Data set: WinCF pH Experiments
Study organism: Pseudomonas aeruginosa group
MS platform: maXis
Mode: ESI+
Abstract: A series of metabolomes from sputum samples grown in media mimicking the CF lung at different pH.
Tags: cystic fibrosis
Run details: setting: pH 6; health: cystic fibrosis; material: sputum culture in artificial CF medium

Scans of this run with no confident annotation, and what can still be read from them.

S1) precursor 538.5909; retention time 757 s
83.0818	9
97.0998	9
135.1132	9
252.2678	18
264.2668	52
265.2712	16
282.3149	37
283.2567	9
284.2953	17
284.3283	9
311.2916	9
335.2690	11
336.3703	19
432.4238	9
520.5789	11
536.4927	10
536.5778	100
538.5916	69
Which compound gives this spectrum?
Ion formula probably C36H76NO+.

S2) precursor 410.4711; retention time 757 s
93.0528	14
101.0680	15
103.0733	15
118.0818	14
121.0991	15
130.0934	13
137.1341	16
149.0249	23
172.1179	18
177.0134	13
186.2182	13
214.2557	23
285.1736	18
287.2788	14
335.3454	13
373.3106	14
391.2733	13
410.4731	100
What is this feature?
Ion formula probably C28H60N+. A better scan would help confirm this. Much of the strong signal is not assigned to this ion.

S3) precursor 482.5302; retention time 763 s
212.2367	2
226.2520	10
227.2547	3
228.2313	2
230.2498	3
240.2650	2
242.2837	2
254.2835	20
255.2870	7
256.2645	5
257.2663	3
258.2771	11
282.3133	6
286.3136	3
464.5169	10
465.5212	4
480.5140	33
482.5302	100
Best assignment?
Ion C32H68NO+, likely [M+H]+ of C32H67NO; structure open. Likely class: Organonitrogen compounds. Estimated probability 0.86.
Annotated peaks: 212.2367 = C14H30N+; 226.2520 = C15H32N+; 228.2313 = C14H30NO+; 242.2837 = C16H36N+; 254.2835 = C17H36N+; 256.2645 = C16H34NO+; 258.2771 = C16H36NO+; 464.5169 = C32H66N+; 482.5302 = C32H68NO+ (precursor)
Chance of each structure for C32H67NO [M+H]+: N-hexadecylhexadecan-1-amine oxide, CCCCCCCCCCCCCCCC[NH+]([O-])CCCCCCCCCCCCCCCC: 0.26; CCCCCCCCCCCCCCCCCC[NH+]([O-])CCCCCCCCCCCCCC (in silico): 0.03; other: 0.71

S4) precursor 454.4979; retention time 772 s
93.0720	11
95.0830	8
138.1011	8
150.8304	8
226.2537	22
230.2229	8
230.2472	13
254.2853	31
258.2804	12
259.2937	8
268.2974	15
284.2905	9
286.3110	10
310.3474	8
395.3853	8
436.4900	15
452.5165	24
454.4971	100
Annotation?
Ion formula probably C30H64NO+.

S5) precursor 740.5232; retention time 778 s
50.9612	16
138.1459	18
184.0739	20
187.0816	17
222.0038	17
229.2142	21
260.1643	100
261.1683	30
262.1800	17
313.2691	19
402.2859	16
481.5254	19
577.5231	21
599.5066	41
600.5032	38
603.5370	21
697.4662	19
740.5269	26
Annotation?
Ion formula probably C41H75NO8P+.

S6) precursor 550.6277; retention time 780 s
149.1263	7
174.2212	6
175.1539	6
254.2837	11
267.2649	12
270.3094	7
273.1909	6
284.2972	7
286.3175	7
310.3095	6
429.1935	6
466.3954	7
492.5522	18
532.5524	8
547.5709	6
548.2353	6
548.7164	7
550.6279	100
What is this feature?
Ion formula probably C38H80N+.

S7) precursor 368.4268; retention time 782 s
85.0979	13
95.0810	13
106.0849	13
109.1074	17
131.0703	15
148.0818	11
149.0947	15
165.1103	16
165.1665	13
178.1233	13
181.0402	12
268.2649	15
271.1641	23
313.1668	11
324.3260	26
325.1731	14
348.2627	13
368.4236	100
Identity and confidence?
Ion formula probably C25H54N+. A better scan would help confirm this. Much of the strong signal is not assigned to this ion.

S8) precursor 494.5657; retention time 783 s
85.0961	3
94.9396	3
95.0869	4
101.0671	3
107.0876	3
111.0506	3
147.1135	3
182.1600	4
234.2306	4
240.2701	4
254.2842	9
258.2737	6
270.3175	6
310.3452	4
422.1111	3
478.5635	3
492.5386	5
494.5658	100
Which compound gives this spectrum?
Ion formula probably C34H72N+.

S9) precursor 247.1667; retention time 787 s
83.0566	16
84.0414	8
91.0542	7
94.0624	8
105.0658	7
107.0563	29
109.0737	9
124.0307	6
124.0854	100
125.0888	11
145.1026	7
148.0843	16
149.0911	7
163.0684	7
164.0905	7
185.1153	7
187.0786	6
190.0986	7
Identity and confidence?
Ion formula probably C12H19N6+. A better scan would help confirm this.

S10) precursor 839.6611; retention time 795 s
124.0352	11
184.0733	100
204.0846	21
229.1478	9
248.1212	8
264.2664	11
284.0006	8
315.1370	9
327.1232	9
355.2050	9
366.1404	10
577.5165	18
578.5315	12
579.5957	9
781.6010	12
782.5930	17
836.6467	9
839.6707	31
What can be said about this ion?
Tentatively the lipid PC O-40:5 (C48H88NO7P, [M+NH4]+). Estimated probability 0.57.
Annotated peaks: 781.6010 = C45H84NO7P+•; 782.5930 = C44H83N2O7P+•; 839.6707 = C48H92N2O7P+ (precursor)

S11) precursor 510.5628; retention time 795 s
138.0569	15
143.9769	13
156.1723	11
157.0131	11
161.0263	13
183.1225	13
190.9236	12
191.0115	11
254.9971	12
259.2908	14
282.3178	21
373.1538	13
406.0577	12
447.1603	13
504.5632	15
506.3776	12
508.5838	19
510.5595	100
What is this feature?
Ion formula probably C34H72NO+. A better scan would help confirm this. Much of the strong signal is not assigned to this ion.

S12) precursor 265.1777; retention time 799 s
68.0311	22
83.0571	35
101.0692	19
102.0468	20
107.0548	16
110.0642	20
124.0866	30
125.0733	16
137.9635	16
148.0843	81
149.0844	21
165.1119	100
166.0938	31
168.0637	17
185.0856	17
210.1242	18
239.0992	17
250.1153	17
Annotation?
Ion formula probably C12H21N6O+. This ion alone may not settle the call. Much of the strong signal is not assigned to this ion.

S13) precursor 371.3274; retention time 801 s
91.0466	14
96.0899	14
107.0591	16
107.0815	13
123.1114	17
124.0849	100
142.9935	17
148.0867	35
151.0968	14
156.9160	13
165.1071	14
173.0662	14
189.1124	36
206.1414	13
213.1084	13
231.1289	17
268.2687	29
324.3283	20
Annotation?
Ion formula probably C21H43N2O3+. A better scan would help confirm this. Much of the strong signal is not assigned to this ion.

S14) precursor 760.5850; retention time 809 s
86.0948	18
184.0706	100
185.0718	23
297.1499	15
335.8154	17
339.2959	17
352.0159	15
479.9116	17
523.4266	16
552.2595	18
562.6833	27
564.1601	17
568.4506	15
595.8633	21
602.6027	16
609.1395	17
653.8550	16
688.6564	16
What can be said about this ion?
Ion formula C42H83NO8P+; adduct and structure open. Much of the strong signal is not assigned to this ion.
